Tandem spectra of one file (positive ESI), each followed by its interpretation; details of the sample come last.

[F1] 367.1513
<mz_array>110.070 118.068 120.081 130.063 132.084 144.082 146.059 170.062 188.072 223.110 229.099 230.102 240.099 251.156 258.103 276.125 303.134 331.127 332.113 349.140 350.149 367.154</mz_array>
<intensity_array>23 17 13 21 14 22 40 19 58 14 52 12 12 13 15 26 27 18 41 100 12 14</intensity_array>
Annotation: Likely 1-beta-D-Glucopyranosyl-L-tryptophan, NC(Cc1cn(C2OC(CO)C(O)C(O)C2O)c2ccccc12)C(=O)O or a close isomer (C17H22N2O7, [M+H]+). It comes off at 0.8 min.
Assigned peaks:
  m/z 144.082 C10H10N+
  m/z 146.059 C9H8NO+
  m/z 188.072 C11H10NO2+
  m/z 223.110 C16H15O+
  m/z 240.099 C12H16O5+•
  m/z 276.125 C15H18NO4+ loss of C2H5NO3
  m/z 303.134 C16H19N2O4+ loss of CH2O2 + H2O
  m/z 331.127 C17H19N2O5+ loss of 2 H2O
  m/z 332.113 C17H18NO6+ loss of H2O + NH3
  m/z 349.140 C17H21N2O6+ loss of H2O
  m/z 350.149 C17H22N2O6+•
Structure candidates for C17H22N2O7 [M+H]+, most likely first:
  0.18 1-beta-D-Glucopyranosyl-L-tryptophan, NC(Cc1cn(C2OC(CO)C(O)C(O)C2O)c2ccccc12)C(=O)O
  0.11 Tryptophan 2-C-mannoside, NC(Cc1c(C2OC(CO)C(O)C(O)C2O)[nH]c2ccccc12)C(=O)O
  0.71 none of these

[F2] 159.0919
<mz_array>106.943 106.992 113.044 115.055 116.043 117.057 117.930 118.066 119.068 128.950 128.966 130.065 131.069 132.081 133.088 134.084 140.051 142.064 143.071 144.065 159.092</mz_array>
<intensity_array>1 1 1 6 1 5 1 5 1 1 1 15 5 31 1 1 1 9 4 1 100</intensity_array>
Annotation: C10H11N2+; most likely C10H10N2 as [M+H]+. No structure assigned. It comes off at 0.8 min.
Assigned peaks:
  m/z 115.055 C9H7+ loss of CH4N2
  m/z 117.057 C8H7N+•
  m/z 118.066 C8H8N+ loss of C2H3N
  m/z 130.065 C9H8N+ loss of CH3N
  m/z 132.081 C9H10N+ loss of HCN
  m/z 142.064 C10H8N+ loss of NH3
  m/z 159.092 C10H11N2+ precursor
Structure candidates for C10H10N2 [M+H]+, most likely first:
  0.15 1,2,3,4-tetrahydropyrrolo[2,3-b]indole, c1ccc2c3c([nH]c2c1)NCC3
  0.85 none of these

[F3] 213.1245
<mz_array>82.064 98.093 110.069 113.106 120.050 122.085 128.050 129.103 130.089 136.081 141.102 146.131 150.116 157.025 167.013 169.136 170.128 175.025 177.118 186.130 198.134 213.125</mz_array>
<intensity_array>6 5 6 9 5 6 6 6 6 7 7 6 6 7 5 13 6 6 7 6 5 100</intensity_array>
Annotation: Ion formula probably C10H17N2O3+. A better scan would help confirm this. It comes off at 0.8 min.

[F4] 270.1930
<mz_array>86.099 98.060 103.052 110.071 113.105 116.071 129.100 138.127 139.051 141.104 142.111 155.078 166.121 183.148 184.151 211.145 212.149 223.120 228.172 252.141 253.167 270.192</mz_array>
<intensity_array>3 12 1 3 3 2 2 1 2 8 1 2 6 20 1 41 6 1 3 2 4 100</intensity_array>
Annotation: Tentatively cyclo(L-Leu-Arg), CC(C)CC1NC(=O)C(CCCNC(=N)N)NC1=O or a related isomer (C12H23N5O2, [M+H]+). Class: Carboxylic acids and derivatives. It comes off at 0.7 min.
Assigned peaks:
  m/z 98.060 C5H8NO+
  m/z 110.071 C5H8N3+
  m/z 116.071 C5H10NO2+
  m/z 183.148 C10H19N2O+ loss of C2H5N3O
  m/z 211.145 C11H19N2O2+ loss of CH5N3
  m/z 228.172 C11H22N3O2+ loss of CH2N2
  m/z 253.167 C12H21N4O2+ loss of NH3
  m/z 270.192 C12H24N5O2+ precursor
Structure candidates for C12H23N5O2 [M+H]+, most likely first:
  0.44 cyclo(L-Leu-Arg), CC(C)CC1NC(=O)C(CCCNC(=N)N)NC1=O
  0.07 CCC(C)C1NC(=O)C(CCCNC(=N)N)NC1=O (in silico)
  0.49 none of these

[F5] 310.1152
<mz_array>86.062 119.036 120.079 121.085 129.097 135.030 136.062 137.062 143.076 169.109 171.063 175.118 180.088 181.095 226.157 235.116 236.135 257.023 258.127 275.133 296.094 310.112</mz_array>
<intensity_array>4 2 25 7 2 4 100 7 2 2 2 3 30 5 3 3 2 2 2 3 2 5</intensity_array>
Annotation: Ion formula probably C12H16N5O5+. It comes off at 0.7 min.
Assigned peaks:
  m/z 135.030 C5H3N4O+
  m/z 136.062 C5H6N5+
  m/z 180.088 C7H10N5O+
  m/z 310.112 C12H16N5O5+ precursor
Structure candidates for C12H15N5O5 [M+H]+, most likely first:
  0.10 CC(=O)OCC1OC(n2cnc3c(N)ncnc32)C(O)C1O
  0.03 CC(=O)Nc1ncnc2c1ncn2C1OC(CO)C(O)C1O
  0.87 none of these

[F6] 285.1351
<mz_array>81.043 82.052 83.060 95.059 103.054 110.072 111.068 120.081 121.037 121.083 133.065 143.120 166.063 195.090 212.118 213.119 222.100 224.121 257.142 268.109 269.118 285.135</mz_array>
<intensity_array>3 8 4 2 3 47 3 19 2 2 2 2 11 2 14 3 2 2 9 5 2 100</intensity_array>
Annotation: Tentatively CYCLO(-HIS-PHE), O=C1NC(Cc2cnc[nH]2)C(=O)NC1Cc1ccccc1 or a related isomer (C15H16N4O2, [M+H]+). Class: Carboxylic acids and derivatives. It comes off at 0.8 min.
Assigned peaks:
  m/z 81.043 C4H5N2+
  m/z 83.060 C4H7N2+
  m/z 95.059 C5H7N2+
  m/z 103.054 C8H7+
  m/z 110.072 C5H8N3+
  m/z 195.090 C13H11N2+ loss of C2H6N2O2
  m/z 212.118 C13H14N3+ loss of C2H3NO2
  m/z 268.109 C15H14N3O2+ loss of NH3
  m/z 285.135 C15H17N4O2+ precursor
Structure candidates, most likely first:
  0.69 CYCLO(-HIS-PHE), O=C1NC(Cc2cnc[nH]2)C(=O)NC1Cc1ccccc1 as [M+H]+
  0.09 Phe-his, NC(Cc1ccccc1)C(=O)NC(Cc1cnc[nH]1)C(=O)O as [M+H-H2O]+
  0.22 none of these

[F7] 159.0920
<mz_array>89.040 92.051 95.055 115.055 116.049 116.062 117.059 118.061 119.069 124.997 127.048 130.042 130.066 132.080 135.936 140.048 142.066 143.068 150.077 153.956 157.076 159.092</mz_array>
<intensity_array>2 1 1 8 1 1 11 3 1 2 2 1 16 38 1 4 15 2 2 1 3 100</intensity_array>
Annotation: The ion is C10H11N2+. A better scan would help confirm this. It comes off at 0.8 min.
Assigned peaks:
  m/z 115.055 C9H7+ loss of CH4N2
  m/z 130.066 C9H8N+ loss of CH3N
  m/z 132.080 C9H10N+ loss of HCN
  m/z 159.092 C10H11N2+ precursor
Structure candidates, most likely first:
  0.17 1,2,3,4-tetrahydropyrrolo[2,3-b]indole, c1ccc2c3c([nH]c2c1)NCC3 as [M+H]+
  0.03 2-amino-1-(1H-indol-3-yl)ethanol, NCC(O)c1c[nH]c2ccccc12 as [M+H-H2O]+
  0.80 none of these

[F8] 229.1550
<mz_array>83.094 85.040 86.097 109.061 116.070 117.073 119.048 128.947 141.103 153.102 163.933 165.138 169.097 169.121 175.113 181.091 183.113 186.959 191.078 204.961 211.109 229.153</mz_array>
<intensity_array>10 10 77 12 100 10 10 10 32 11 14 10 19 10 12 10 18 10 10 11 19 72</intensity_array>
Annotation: C11H21N2O3+; most likely C11H20N2O3 as [M+H]+. No structure assigned. Class: Carboxylic acids and derivatives. It comes off at 0.7 min.
Assigned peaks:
  m/z 85.040 C3H5N2O+
  m/z 86.097 C5H12N+
  m/z 109.061 C2H9N2O3+
  m/z 116.070 C5H10NO2+
  m/z 119.048 C8H7O+
  m/z 141.103 C7H13N2O+ loss of C4H8O2
  m/z 153.102 C8H13N2O+ loss of C3H8O2
  m/z 165.138 C10H17N2+ loss of CH2O2 + H2O
  m/z 169.097 C8H13N2O2+ loss of C3H8O
  m/z 183.113 C9H15N2O2+ loss of C2H6O
  m/z 229.153 C11H21N2O3+ precursor
Structure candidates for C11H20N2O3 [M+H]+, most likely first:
  0.06 H-Ile-Pro-OH, CCC(C)C(N)C(=O)N1CCCC1C(=O)O
  0.04 Leucylproline, CC(C)CC(N)C(=O)N1CCCC1C(=O)O
  0.90 none of these

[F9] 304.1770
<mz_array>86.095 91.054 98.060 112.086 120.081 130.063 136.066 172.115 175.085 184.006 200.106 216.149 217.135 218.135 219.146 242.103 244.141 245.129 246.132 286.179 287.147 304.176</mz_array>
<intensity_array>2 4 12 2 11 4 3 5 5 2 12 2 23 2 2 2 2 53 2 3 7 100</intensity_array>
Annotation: Likely N=C(N)NCCCC1NC(=O)C(Cc2ccccc2)NC1=O or a close isomer (C15H21N5O2, [M+H]+). Class: Carboxylic acids and derivatives. It comes off at 0.8 min.
Assigned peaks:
  m/z 91.054 C7H7+
  m/z 98.060 C5H8NO+
  m/z 112.086 C5H10N3+
  m/z 200.106 C13H14NO+
  m/z 216.149 C13H18N3+ loss of C2H4N2O2
  m/z 217.135 C13H17N2O+ loss of C2H5N3O
  m/z 245.129 C14H17N2O2+ loss of CH5N3
  m/z 304.176 C15H22N5O2+ precursor
Structure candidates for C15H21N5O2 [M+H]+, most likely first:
  0.73 N=C(N)NCCCC1NC(=O)C(Cc2ccccc2)NC1=O
  0.27 none of these

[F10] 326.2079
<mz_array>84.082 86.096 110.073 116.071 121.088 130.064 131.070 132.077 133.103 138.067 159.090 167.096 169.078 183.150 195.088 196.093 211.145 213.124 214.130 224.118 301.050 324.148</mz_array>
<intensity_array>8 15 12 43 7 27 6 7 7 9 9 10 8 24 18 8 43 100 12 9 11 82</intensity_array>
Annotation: C16H28N3O4+; most likely C16H27N3O4 as [M+H]+. No structure assigned. It comes off at 0.9 min.
Assigned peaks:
  m/z 86.096 C5H12N+
  m/z 116.071 C5H10NO2+
  m/z 130.064 C9H8N+
  m/z 131.070 C6H11O3+
  m/z 132.077 C4H10N3O2+
  m/z 138.067 C6H8N3O+
  m/z 183.150 C10H19N2O+
  m/z 195.088 C10H13NO3+•
  m/z 211.145 C11H19N2O2+
  m/z 213.124 C10H17N2O3+
  m/z 224.118 C14H14N3+
Structure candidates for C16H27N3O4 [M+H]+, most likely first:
  0.37 Ile-Pro-Pro, CCC(C)C(N)C(=O)N1CCCC1C(=O)N1CCCC1C(=O)O
  0.30 Leu-Pro-Pro, CC(C)CC(N)C(=O)N1CCCC1C(=O)N1CCCC1C(=O)O
  0.03 Pro-Leu-Pro, CC(C)CC(NC(=O)C1CCCN1)C(=O)N1CCCC1C(=O)O
  0.30 none of these

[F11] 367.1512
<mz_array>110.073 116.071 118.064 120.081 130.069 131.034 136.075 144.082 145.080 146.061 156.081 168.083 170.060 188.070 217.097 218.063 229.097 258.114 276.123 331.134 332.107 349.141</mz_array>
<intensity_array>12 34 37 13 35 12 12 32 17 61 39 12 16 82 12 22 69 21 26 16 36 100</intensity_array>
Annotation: Tentatively 1-beta-D-Glucopyranosyl-L-tryptophan, NC(Cc1cn(C2OC(CO)C(O)C(O)C2O)c2ccccc12)C(=O)O or a related isomer (C17H22N2O7, [M+H]+). It comes off at 0.8 min.
Assigned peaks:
  m/z 116.071 C5H10NO2+
  m/z 131.034 C5H7O4+
  m/z 136.075 C8H10NO+
  m/z 144.082 C10H10N+
  m/z 146.061 C9H8NO+
  m/z 156.081 C11H10N+
  m/z 170.060 C11H8NO+
  m/z 188.070 C11H10NO2+
  m/z 217.097 C12H13N2O2+
  m/z 229.097 C13H13N2O2+
  m/z 258.114 C15H16NO3+
  m/z 276.123 C15H18NO4+ loss of C2H5NO3
  m/z 349.141 C17H21N2O6+ loss of H2O
Structure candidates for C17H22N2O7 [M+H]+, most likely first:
  0.16 1-beta-D-Glucopyranosyl-L-tryptophan, NC(Cc1cn(C2OC(CO)C(O)C(O)C2O)c2ccccc12)C(=O)O
  0.04 Tryptophan 2-C-mannoside, NC(Cc1c(C2OC(CO)C(O)C(O)C2O)[nH]c2ccccc12)C(=O)O
  0.80 none of these

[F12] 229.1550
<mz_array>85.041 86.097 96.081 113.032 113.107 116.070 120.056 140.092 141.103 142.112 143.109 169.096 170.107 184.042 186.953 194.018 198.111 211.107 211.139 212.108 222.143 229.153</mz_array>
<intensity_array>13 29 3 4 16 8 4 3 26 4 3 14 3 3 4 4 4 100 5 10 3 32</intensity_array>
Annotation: C11H21N2O3+; most likely C11H20N2O3 as [M+H]+. No structure assigned. It comes off at 0.7 min.

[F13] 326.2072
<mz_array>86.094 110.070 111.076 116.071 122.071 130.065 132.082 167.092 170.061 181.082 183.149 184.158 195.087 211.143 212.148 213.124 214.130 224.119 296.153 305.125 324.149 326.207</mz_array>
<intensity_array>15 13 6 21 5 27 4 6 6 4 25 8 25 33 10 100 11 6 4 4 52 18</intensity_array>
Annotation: C16H28N3O4+; most likely C16H27N3O4 as [M+H]+. No structure assigned. It comes off at 0.9 min.
Assigned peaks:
  m/z 110.070 C5H8N3+
  m/z 116.071 C5H10NO2+
  m/z 122.071 C6H8N3+
  m/z 130.065 C9H8N+
  m/z 170.061 C11H8NO+
  m/z 183.149 C10H19N2O+
  m/z 211.143 C11H19N2O2+
  m/z 213.124 C10H17N2O3+
  m/z 224.119 C14H14N3+
  m/z 326.207 C16H28N3O4+ precursor
Structure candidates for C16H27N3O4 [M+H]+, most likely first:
  0.37 Ile-Pro-Pro, CCC(C)C(N)C(=O)N1CCCC1C(=O)N1CCCC1C(=O)O
  0.29 Leu-Pro-Pro, CC(C)CC(N)C(=O)N1CCCC1C(=O)N1CCCC1C(=O)O
  0.34 none of these

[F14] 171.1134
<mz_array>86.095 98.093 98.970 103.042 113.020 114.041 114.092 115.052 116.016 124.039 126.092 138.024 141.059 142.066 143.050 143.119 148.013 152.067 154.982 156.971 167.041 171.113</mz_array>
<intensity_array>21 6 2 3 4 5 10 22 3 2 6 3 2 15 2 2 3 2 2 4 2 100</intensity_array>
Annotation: The ion is C8H15N2O2+. A better scan would help confirm this. It comes off at 0.9 min.

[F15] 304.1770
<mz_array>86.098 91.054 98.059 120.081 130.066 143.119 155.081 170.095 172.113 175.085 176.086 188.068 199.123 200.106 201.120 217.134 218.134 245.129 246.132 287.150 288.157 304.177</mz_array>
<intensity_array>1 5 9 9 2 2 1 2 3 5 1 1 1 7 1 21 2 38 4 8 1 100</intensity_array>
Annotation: Likely N=C(N)NCCCC1NC(=O)C(Cc2ccccc2)NC1=O or a close isomer (C15H21N5O2, [M+H]+). Class: Carboxylic acids and derivatives. It comes off at 0.8 min.
Assigned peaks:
  m/z 91.054 C7H7+
  m/z 143.119 C7H15N2O+
  m/z 172.113 C12H14N+
  m/z 217.134 C13H17N2O+ loss of C2H5N3O
  m/z 245.129 C14H17N2O2+ loss of CH5N3
  m/z 287.150 C15H19N4O2+ loss of NH3
  m/z 304.177 C15H22N5O2+ precursor
Structure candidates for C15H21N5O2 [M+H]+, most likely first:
  0.73 N=C(N)NCCCC1NC(=O)C(Cc2ccccc2)NC1=O
  0.27 none of these

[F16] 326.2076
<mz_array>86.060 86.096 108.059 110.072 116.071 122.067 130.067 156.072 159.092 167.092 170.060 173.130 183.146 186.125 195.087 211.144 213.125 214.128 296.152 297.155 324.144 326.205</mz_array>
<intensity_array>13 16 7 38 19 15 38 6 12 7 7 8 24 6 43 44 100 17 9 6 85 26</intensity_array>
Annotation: Ion formula probably C16H28N3O4+. It comes off at 0.9 min.
Assigned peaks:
  m/z 86.060 C4H8NO+
  m/z 86.096 C5H12N+
  m/z 116.071 C5H10NO2+
  m/z 159.092 C10H11N2+
  m/z 170.060 C11H8NO+
  m/z 173.130 C8H17N2O2+
  m/z 211.144 C11H19N2O2+
  m/z 213.125 C13H15N3+•
  m/z 326.205 C16H28N3O4+ precursor
Structure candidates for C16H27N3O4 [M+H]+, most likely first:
  0.38 Ile-Pro-Pro, CCC(C)C(N)C(=O)N1CCCC1C(=O)N1CCCC1C(=O)O
  0.08 Leu-Pro-Pro, CC(C)CC(N)C(=O)N1CCCC1C(=O)N1CCCC1C(=O)O
  0.54 none of these

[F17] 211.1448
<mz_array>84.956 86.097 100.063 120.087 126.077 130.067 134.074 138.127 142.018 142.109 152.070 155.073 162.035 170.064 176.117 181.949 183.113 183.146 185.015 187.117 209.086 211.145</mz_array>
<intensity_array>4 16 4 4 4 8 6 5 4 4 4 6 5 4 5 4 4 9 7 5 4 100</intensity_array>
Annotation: The ion is C11H19N2O2+. A better scan would help confirm this. It comes off at 0.8 min.

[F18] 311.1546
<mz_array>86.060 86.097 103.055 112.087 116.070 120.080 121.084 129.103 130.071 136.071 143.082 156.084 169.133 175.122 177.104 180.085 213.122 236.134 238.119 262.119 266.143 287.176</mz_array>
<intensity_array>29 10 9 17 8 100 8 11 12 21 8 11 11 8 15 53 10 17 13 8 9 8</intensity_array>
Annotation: By mass alone: 116.070 C5H10NO2+, 103.055 C8H7+, 86.097 C5H12N+, 86.060 C4H8NO+. No confident formula. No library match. It comes off at 0.7 min.

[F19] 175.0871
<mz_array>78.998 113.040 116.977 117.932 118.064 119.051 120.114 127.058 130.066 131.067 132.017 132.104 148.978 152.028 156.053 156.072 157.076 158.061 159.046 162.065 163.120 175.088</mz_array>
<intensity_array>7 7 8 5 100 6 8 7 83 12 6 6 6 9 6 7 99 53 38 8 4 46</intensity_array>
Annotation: C10H11N2O+; most likely C10H10N2O as [M+H]+. No structure assigned. A better scan would help confirm this. It comes off at 0.7 min.
Assigned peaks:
  m/z 113.040 C9H5+ loss of CH6N2O
  m/z 118.064 C8H8N+ loss of C2H3NO
  m/z 130.066 C9H8N+ loss of CH3NO
  m/z 157.076 C10H9N2+ loss of H2O
  m/z 158.061 C10H8NO+ loss of NH3
  m/z 175.088 C10H11N2O+ precursor
Structure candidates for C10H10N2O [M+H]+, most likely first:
  0.31 2-amino-1-(1H-indol-3-yl)ethanone, NCC(=O)c1c[nH]c2ccccc12
  0.69 none of these

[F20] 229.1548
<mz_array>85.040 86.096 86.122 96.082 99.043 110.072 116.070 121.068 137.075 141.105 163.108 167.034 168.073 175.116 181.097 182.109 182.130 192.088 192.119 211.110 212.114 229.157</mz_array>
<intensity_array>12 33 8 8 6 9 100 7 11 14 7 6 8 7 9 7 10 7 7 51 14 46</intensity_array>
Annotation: Ion formula probably C11H21N2O3+. Class: Carboxylic acids and derivatives. It comes off at 0.7 min.
Assigned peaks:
  m/z 85.040 C3H5N2O+
  m/z 86.096 C5H12N+
  m/z 96.082 C6H10N+
  m/z 99.043 C5H7O2+
  m/z 116.070 C5H10NO2+
  m/z 163.108 C6H15N2O3+ loss of C5H6
  m/z 181.097 C9H13N2O2+ loss of C2H8O
  m/z 229.157 C11H21N2O3+ precursor
Structure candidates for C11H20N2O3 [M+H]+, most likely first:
  0.13 H-Ile-Pro-OH, CCC(C)C(N)C(=O)N1CCCC1C(=O)O
  0.87 none of these

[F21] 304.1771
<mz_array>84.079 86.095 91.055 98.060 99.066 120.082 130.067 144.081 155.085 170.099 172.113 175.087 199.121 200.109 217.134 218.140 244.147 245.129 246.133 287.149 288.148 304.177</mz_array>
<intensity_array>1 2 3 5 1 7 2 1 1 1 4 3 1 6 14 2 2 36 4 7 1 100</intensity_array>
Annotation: Likely N=C(N)NCCCC1NC(=O)C(Cc2ccccc2)NC1=O or a close isomer (C15H21N5O2, [M+H]+). Class: Carboxylic acids and derivatives. It comes off at 0.8 min.
Assigned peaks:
  m/z 91.055 C7H7+
  m/z 98.060 C5H8NO+
  m/z 172.113 C12H14N+
  m/z 175.087 C10H11N2O+
  m/z 217.134 C13H17N2O+ loss of C2H5N3O
  m/z 245.129 C14H17N2O2+ loss of CH5N3
  m/z 287.149 C15H19N4O2+ loss of NH3
  m/z 304.177 C15H22N5O2+ precursor
Structure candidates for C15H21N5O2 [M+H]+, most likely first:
  0.74 N=C(N)NCCCC1NC(=O)C(Cc2ccccc2)NC1=O
  0.26 none of these

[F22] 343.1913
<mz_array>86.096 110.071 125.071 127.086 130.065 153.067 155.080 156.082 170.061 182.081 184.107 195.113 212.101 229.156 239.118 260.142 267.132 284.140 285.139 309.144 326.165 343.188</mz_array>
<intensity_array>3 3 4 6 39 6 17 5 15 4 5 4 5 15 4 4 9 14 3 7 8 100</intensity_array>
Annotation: Mass differences fit NH3 to 326.165. By mass alone: 130.065 C9H8N+, 86.096 C5H12N+. Often a marker: 130.065 (indole methylene); isomers are possible. No confident formula. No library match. It comes off at 0.9 min.

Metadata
Organism listed for the study: Homo sapiens
MS platform: maXis
Material: culture supernatant
Strain: Prevotella disiens DNF00882
Method: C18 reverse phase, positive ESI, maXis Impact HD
Setting: anaerobic
Medium: reinforced clostridial medium
Extract: SPE, 100% methanol elution
Title: HMP cultures full set
